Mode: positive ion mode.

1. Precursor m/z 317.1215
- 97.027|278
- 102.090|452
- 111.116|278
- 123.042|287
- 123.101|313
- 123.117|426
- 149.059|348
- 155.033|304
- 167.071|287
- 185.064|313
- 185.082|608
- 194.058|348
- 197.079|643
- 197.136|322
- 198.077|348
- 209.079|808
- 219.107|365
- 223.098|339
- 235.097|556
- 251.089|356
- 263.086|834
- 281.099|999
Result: Ion formula probably C14H21O8+. A better scan would help confirm this. (p = 0.78). tR 2.2 min.
Annotated peaks: 281.099 C14H17O6+ (loss of 2 H2O); 251.089 C13H15O5+ (loss of CH6O3); 235.097 C13H15O4+ (loss of CH6O4); 223.098 C12H15O4+ (loss of C2H6O4); 209.079 C11H13O4+; 197.079 C10H13O4+; 185.082 C9H13O4+; 185.064 C5H13O7+; 167.071 C9H11O3+; 155.033 C7H7O4+; 149.059 C9H9O2+; 123.117 C9H15+; 111.116 C8H15+; 97.027 C5H5O2+

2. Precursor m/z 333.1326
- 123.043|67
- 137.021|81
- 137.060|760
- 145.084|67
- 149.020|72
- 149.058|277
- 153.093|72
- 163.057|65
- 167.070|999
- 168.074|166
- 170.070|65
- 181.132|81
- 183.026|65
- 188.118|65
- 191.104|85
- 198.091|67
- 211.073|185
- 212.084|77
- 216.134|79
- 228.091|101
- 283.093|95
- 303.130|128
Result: Ion formula probably C18H21O6+. (p = 0.88). tR 2.3 min.
Annotated peaks: 283.093 C17H15O4+ (loss of CH6O2); 191.104 C12H15O2+; 167.070 C9H11O3+; 153.093 C9H13O2+; 137.060 C8H9O2+; 123.043 C7H7O2+

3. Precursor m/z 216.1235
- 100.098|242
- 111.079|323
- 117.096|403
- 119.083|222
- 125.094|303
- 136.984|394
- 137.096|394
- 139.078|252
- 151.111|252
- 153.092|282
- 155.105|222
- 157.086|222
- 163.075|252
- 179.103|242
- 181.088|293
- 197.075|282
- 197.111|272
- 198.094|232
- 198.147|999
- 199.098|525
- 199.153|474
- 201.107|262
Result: Ion formula probably C10H18NO4+. tR 2.3 min.

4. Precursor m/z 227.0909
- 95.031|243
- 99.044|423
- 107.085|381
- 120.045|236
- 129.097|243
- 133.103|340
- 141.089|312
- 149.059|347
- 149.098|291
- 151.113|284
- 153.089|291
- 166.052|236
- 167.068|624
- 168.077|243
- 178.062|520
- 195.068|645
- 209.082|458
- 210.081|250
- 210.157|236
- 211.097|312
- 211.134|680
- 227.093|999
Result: Ion formula probably C11H15O5+. A better scan would help confirm this. Some main peaks are unassigned, so the spectrum may be mixed. tR 2.3 min.

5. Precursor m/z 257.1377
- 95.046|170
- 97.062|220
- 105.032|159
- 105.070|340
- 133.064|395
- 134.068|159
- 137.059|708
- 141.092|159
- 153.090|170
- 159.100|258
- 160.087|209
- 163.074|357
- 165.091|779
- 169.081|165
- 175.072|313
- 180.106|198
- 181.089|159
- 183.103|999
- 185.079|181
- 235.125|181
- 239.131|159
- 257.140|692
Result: Ion formula probably C13H21O5+. tR 2.3 min.

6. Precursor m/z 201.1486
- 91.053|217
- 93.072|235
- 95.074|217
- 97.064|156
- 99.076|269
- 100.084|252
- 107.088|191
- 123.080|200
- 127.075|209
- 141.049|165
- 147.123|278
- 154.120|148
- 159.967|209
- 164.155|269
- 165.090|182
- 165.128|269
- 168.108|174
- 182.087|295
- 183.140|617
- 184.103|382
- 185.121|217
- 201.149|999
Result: Ion formula probably C11H21O3+. Some main peaks are unassigned, so the spectrum may be mixed. tR 2.4 min.

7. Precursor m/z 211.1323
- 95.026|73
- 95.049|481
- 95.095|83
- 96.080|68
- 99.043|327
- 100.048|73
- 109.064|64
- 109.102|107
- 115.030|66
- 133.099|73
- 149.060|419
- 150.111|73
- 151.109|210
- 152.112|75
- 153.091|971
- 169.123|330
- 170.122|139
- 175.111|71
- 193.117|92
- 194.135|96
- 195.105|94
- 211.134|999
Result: Ion formula probably C12H19O3+. (p = 0.81). tR 2.4 min.
Annotated peaks: 211.134 C12H19O3+ (precursor); 175.111 C12H15O+ (loss of 2 H2O); 169.123 C10H17O2+ (loss of C2H2O); 153.091 C9H13O2+ (loss of C3H6O); 149.060 C9H9O2+ (loss of C3H10O); 109.102 C8H13+; 109.064 C7H9O+; 99.043 C5H7O2+; 95.049 C6H7O+

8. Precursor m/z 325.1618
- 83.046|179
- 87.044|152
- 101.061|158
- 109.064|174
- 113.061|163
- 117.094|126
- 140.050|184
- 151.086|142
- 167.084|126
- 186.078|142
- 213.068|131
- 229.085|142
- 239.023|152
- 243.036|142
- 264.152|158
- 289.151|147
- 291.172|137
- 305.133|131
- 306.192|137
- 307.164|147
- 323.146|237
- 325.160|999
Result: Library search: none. No confident formula. Losses from the precursor: H2S to 291.172. By mass alone: 101.061 C5H9O2+, 87.044 C4H7O2+. tR 2.4 min.

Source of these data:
Acquired on: maXis
Run type: blank
Method: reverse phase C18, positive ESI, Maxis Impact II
Project: Lululemon clothes study
Repository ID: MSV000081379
